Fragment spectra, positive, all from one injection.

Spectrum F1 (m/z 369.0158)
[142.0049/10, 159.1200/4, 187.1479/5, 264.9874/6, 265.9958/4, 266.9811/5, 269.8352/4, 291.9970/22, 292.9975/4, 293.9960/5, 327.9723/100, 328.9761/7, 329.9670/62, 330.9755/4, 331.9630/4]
Likely inorganic or metal-containing ion. It comes off at 6.5 min.

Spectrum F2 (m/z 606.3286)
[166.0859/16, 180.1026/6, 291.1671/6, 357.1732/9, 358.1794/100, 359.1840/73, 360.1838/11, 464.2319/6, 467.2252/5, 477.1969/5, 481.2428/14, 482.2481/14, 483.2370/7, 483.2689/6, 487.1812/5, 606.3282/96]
Ion formula probably C33H44N5O6+. Another ion of the same compound would help confirm this. It comes off at 4.3 min.
Fragment ions: 166.0859: C9H12NO2+; 180.1026: C10H14NO2+; 291.1671: C11H23N4O5+; 358.1794: C22H22N4O+•; 359.1840: C19H25N3O4+•; 606.3282: C33H44N5O6+ precursor

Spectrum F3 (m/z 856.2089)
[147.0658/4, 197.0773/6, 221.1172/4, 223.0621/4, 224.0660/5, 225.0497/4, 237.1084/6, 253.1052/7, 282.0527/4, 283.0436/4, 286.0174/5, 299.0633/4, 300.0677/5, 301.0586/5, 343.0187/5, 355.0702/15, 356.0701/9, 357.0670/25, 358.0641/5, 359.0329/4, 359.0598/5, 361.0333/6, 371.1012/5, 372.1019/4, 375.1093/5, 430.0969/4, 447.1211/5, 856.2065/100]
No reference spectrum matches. No confident formula. Small ions: 147.0658 C6H11O4+. It comes off at 10.5 min.

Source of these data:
Species: Acinonyx jubatus
Acquired on: maXis
Sample: health: healthy; material: feces; time: Day 1; method: C18 positive ESI maXis; treatment: diet change to new meat diet
Dataset: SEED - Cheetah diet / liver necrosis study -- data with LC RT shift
